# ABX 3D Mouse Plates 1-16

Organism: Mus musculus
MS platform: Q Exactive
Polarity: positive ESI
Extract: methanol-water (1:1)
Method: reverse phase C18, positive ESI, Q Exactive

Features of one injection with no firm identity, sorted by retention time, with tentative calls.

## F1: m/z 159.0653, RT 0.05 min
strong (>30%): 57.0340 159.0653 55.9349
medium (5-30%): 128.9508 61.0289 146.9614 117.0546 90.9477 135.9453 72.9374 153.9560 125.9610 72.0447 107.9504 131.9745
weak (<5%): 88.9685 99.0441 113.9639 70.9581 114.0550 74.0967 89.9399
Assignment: Best ion formula, uncertain: C7H11O4+. Possibly formed in the source. Estimated probability 0.74.
Fragment ions: 159.0653 precursor | 117.0546 C5H9O3+ (loss of C2H2O) | 99.0441 C5H7O2+ (loss of C2H4O2) | 61.0289 C2H5O2+ (loss of C5H6O2) | 57.0340 C3H5O+

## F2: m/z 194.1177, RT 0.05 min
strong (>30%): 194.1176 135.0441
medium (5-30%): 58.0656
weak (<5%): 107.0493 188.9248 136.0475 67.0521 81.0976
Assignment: [M]+ of C11H16NO2; best candidate, uncertain: (4-carboxyphenyl)methyl-trimethylazanium, C[N+](C)(C)Cc1ccc(C(=O)O)cc1. Estimated probability 0.58.
Possible structures for C11H16NO2 [M]+ (probability): (4-carboxyphenyl)methyl-trimethylazanium, C[N+](C)(C)Cc1ccc(C(=O)O)cc1 (0.58) | (3-carboxyphenyl)methyl-trimethylazanium, C[N+](C)(C)Cc1cccc(C(=O)O)c1 (0.06) | none of these (0.36)
Fragment ions: 194.1176 precursor | 135.0441 C8H7O2+ (loss of C3H9N) | 107.0493 C7H7O+ (loss of C4H9NO) | 58.0656 C3H8N+

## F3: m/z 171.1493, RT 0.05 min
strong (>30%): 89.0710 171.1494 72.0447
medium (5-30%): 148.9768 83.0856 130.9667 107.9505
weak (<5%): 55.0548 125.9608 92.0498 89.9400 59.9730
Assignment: Likely formula C9H18N2O ([M+H]+, ion C9H19N2O+). Estimated probability 0.88.
Possible structures for C9H18N2O [M+H]+ (probability): 3-Cyclohexyl-1,1-dimethylurea, CN(C)C(=O)NC1CCCCC1 (0.25) | none of these (0.75)
Fragment ions: 171.1494 precursor | 92.0498 C6H6N+ (loss of C3H13NO) | 89.0710 C3H9N2O+ (loss of C6H10) | 83.0856 C6H11+ (loss of C3H8N2O) | 72.0447 C3H6NO+ (loss of C6H13N) | 55.0548 C4H7+

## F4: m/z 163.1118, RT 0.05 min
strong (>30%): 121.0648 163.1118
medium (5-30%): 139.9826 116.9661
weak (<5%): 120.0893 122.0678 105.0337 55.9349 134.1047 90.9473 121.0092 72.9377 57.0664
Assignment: Likely formula C11H14O ([M+H]+, ion C11H15O+). Estimated probability 0.90.
Possible structures for C11H14O [M+H]+ (probability): 4'-Isopropylacetophenone, CC(=O)c1ccc(C(C)C)cc1 (0.44) | none of these (0.56)
Fragment ions: 163.1118 precursor | 121.0648 C8H9O+ (loss of C3H6)

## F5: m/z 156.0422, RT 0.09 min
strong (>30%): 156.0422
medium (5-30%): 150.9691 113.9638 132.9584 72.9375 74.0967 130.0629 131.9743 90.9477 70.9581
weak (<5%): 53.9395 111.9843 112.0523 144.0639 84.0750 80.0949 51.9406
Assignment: Likely inorganic or metal-containing ion. This scan alone may not settle the call. Estimated probability 0.78.

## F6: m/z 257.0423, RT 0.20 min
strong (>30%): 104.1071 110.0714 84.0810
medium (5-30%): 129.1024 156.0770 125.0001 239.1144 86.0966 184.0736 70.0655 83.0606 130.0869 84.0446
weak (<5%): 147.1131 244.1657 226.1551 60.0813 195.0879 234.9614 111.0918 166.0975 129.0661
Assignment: Losses from the precursor: C5H8O4 to 125.0001. Small ions: 156.0770 C6H10N3O2+, 110.0714 C5H8N3+, 84.0446 C4H6NO+, 83.0606 C4H7N2+, 70.0655 C4H8N+. Often a marker: 110.0714 (histidine immonium); isomers are possible. No confident formula. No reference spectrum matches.

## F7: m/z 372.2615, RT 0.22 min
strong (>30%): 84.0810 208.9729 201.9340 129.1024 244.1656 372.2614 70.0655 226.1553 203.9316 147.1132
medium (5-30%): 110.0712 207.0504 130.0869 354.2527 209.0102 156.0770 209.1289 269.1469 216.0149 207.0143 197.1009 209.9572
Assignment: Small ions: 156.0770 C6H10N3O2+, 147.1132 C6H15N2O2+, 130.0869 C6H12NO2+, 129.1024 C6H13N2O+, 110.0712 C5H8N3+, 84.0810 C5H10N+, 70.0655 C4H8N+. Often a marker: 110.0712 (histidine immonium), 84.0810 (lysine or pipecolate immonium), 70.0655 (proline immonium); isomers are possible. No confident formula. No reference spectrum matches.

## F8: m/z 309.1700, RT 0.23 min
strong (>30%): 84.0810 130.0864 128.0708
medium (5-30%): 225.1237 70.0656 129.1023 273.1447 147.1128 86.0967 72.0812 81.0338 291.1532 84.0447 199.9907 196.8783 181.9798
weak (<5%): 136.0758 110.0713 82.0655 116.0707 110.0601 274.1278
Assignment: Small ions: 147.1128 C6H15N2O2+, 130.0864 C6H12NO2+, 129.1023 C6H13N2O+, 128.0708 C6H10NO2+, 86.0967 C5H12N+, 84.0810 C5H10N+, 84.0447 C4H6NO+, 81.0338 C5H5O+, 72.0812 C4H10N+, 70.0656 C4H8N+. Often a marker: 84.0810 (lysine or pipecolate immonium), 70.0656 (proline immonium); isomers are possible. No confident formula. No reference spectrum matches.

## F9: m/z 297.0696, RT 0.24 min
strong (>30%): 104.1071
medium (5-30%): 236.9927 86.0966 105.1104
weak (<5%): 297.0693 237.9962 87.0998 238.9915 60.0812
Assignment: [M+K]+ of C8H20NO6P, probably Glycero-3-phosphocholine, C[N+](C)(C)CCOP(=O)([O-])OCC(O)CO. Class: Glycerophospholipids. What was isolated is the M+1 isotope of that ion. Estimated probability 0.84.

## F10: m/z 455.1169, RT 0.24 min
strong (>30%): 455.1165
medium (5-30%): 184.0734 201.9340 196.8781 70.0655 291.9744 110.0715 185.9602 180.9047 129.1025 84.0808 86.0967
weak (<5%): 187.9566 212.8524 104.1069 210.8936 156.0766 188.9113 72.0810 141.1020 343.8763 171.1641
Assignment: Small ions: 156.0766 C6H10N3O2+, 141.1020 C7H13N2O+, 129.1025 C6H13N2O+, 110.0715 C5H8N3+, 104.1069 C5H14NO+, 86.0967 C5H12N+, 84.0808 C5H10N+, 72.0810 C4H10N+, 70.0655 C4H8N+. Often a marker: 110.0715 (histidine immonium), 84.0808 (lysine or pipecolate immonium), 70.0655 (proline immonium); isomers are possible. No confident formula. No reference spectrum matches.

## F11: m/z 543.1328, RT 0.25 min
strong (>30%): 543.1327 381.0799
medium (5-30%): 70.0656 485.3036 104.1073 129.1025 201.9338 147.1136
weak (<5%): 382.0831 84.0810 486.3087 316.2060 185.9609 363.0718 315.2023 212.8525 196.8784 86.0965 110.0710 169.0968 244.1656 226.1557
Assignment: Losses from the precursor: C6H10O5 to 381.0799. Small ions: 147.1136 C6H15N2O2+, 129.1025 C6H13N2O+, 104.1073 C5H14NO+, 84.0810 C5H10N+, 70.0656 C4H8N+. No confident formula. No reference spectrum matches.

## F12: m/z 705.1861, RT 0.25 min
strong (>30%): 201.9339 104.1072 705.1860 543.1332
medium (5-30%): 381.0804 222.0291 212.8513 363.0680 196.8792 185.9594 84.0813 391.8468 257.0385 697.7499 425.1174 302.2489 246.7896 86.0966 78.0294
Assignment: Composition C27H38NaO20+; not identified further. This scan alone may not settle the call. Much of the strong signal is not assigned to this ion.

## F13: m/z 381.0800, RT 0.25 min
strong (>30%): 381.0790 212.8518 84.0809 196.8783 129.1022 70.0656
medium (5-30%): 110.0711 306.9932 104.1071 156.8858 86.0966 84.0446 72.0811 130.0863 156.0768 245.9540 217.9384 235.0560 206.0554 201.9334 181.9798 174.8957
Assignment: Small ions: 156.0768 C6H10N3O2+, 130.0863 C6H12NO2+, 129.1022 C6H13N2O+, 110.0711 C5H8N3+, 104.1071 C5H14NO+, 86.0966 C5H12N+, 84.0809 C5H10N+, 84.0446 C4H6NO+, 72.0811 C4H10N+, 70.0656 C4H8N+. Often a marker: 110.0711 (histidine immonium), 104.1071 (choline), 86.0966 (leucine or isoleucine immonium); isomers are possible. No confident formula. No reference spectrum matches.

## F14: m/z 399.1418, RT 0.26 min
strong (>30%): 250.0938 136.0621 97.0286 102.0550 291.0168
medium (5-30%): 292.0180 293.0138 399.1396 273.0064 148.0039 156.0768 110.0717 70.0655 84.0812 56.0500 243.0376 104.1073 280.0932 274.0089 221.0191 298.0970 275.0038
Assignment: Small ions: 156.0768 C6H10N3O2+, 136.0621 C5H6N5+, 110.0717 C5H8N3+, 104.1073 C5H14NO+, 102.0550 C4H8NO2+, 97.0286 C5H5O2+, 84.0812 C5H10N+, 70.0655 C4H8N+, 56.0500 C3H6N+. Often a marker: 136.0621 (protonated adenine); isomers are possible. Formula candidates: C18H19N6O5+ 0.13. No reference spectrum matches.

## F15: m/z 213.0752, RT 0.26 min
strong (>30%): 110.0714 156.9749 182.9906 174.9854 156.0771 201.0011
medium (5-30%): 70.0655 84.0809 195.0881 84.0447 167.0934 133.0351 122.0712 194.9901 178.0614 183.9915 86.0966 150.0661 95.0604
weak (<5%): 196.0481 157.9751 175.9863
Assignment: Likely formula C6H14N4O2 ([M+K]+, ion C6H14KN4O2+).

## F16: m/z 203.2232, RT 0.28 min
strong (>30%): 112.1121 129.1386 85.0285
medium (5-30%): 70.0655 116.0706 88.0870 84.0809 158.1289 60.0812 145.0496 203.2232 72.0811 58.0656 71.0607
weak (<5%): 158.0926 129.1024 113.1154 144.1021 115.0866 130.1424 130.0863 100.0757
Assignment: Best structure, with high confidence: Spermine, NCCCNCCCCNCCCN (C10H26N4, [M+H]+). Much of the strong signal is not assigned to this ion.

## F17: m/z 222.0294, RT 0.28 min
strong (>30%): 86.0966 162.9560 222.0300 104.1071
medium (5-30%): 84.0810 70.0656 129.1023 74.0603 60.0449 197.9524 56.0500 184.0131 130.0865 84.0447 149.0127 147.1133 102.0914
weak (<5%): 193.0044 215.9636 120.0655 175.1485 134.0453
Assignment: [M+K]+ of C5H14NO4P, probably Phosphocholine, C[N+](C)(C)CCOP(=O)([O-])O. This scan alone may not settle the call. Estimated probability 0.89.
Possible structures for C5H14NO4P [M+K]+ (probability): Phosphocholine, C[N+](C)(C)CCOP(=O)([O-])O (0.89) | none of these (0.11)
Fragment ions: 222.0300 precursor | 162.9560 C2H5KO4P+ (loss of C3H9N) | 104.1071 C5H14NO+ choline | 102.0914 C5H12NO+ | 86.0966 C5H12N+ | 84.0810 C5H10N+ | 84.0447 C4H6NO+ | 74.0603 C3H8NO+ | 70.0656 C4H8N+ | 60.0449 C2H6NO+ | 56.0500 C3H6N+

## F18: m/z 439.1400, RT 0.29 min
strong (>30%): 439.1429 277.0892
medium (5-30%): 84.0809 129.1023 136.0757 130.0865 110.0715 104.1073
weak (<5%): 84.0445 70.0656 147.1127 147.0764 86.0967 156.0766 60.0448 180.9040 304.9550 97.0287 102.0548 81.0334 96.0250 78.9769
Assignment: Formula candidates: C25H19N4O4+ 0.54. Top candidate: [M+H]+ of C25H18N4O4. Assuming C25H19N4O4+: assigned ions: 136.0757 C8H10NO+, 110.0715 C5H8N3+, 102.0548 C4H8NO2+, 97.0287 C5H5O2+, 84.0445 C4H6NO+, 81.0334 C5H5O+, 70.0656 C4H8N+, 60.0448 C2H6NO+. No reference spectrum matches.

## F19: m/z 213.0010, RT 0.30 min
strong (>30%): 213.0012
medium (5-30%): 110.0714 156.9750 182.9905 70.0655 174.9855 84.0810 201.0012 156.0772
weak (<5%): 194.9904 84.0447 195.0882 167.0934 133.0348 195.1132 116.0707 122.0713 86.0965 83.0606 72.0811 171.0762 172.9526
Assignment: Losses from the precursor: H2O to 194.9904, CH2O to 182.9905, HPO3 to 133.0348. No confident formula. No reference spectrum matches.

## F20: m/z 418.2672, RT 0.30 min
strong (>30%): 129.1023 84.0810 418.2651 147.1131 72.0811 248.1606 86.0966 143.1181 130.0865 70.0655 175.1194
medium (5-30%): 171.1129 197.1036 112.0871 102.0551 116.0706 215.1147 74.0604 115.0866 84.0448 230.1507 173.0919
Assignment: Best ion formula, uncertain: C18H36N5O6+. Estimated probability 0.59.
Fragment ions: 418.2651 precursor | 248.1606 C10H22N3O4+ | 230.1507 C10H20N3O3+ | 215.1147 C8H15N4O3+ | 197.1036 C8H13N4O2+ | 175.1194 C6H15N4O2+ | 173.0919 C7H13N2O3+ | 171.1129 C8H15N2O2+ | 147.1131 C6H15N2O2+ | 143.1181 C7H15N2O+ | 130.0865 C6H12NO2+ | 129.1023 C6H13N2O+ | 116.0706 C5H10NO2+ | 115.0866 C5H11N2O+ | 112.0871 C5H10N3+ | 102.0551 C4H8NO2+ | 86.0966 C5H12N+ | 84.0810 C5H10N+ | 84.0448 C4H6NO+ | 74.0604 C3H8NO+ | 72.0811 C4H10N+ | 70.0655 C4H8N+

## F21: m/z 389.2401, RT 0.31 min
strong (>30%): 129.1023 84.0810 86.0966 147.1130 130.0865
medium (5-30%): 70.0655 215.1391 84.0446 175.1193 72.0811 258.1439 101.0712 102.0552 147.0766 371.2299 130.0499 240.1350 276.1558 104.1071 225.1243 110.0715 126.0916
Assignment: Tentatively glutamylleucyllysine, CC(C)CC(NC(=O)C(N)CCC(=O)O)C(=O)NC(CCCCN)C(=O)O or a related isomer (C17H32N4O6, [M+H]+). Class: Polypeptides. Estimated probability 0.52.
Possible structures for C17H32N4O6 [M+H]+ (probability): glutamylleucyllysine, CC(C)CC(NC(=O)C(N)CCC(=O)O)C(=O)NC(CCCCN)C(=O)O (0.21) | leucylglutamyllysine, CC(C)CC(N)C(=O)NC(CCC(=O)O)C(=O)NC(CCCCN)C(=O)O (0.09) | glutamylisoleucyllysine, CCC(C)C(NC(=O)C(N)CCC(=O)O)C(=O)NC(CCCCN)C(=O)O (0.06) | IEK, CCC(C)C(N)C(=O)NC(CCC(=O)O)C(=O)NC(CCCCN)C(=O)O (0.04) | none of these (0.60)
Fragment ions: 371.2299 C17H31N4O5+ (loss of H2O) | 276.1558 C11H22N3O5+ | 240.1350 C11H18N3O3+ | 225.1243 C11H17N2O3+ | 215.1391 C10H19N2O3+ | 175.1193 C6H15N4O2+ | 147.1130 C6H15N2O2+ | 147.0766 C5H11N2O3+ | 130.0865 C6H12NO2+ | 130.0499 C5H8NO3+ | 129.1023 C6H13N2O+ | 126.0916 C7H12NO+ | 110.0715 C5H8N3+ | 104.1071 C5H14NO+ | 102.0552 C4H8NO2+ | 101.0712 C4H9N2O+ | 86.0966 C5H12N+ | 84.0810 C5H10N+ | 84.0446 C4H6NO+ | 72.0811 C4H10N+ | 70.0655 C4H8N+

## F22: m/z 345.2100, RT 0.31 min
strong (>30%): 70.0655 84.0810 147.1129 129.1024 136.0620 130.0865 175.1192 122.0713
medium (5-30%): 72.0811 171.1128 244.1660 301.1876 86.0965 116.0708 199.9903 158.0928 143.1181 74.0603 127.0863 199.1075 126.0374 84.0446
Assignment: Small ions: 147.1129 C6H15N2O2+, 143.1181 C7H15N2O+, 136.0620 C5H6N5+, 130.0865 C6H12NO2+, 129.1024 C6H13N2O+, 127.0863 C6H11N2O+, 122.0713 C6H8N3+, 116.0708 C5H10NO2+, 86.0965 C5H12N+, 84.0810 C5H10N+, 84.0446 C4H6NO+, 74.0603 C3H8NO+, 72.0811 C4H10N+, 70.0655 C4H8N+. Often a marker: 136.0620 (protonated adenine), 86.0965 (leucine or isoleucine immonium), 84.0810 (lysine or pipecolate immonium); isomers are possible. No confident formula. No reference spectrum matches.
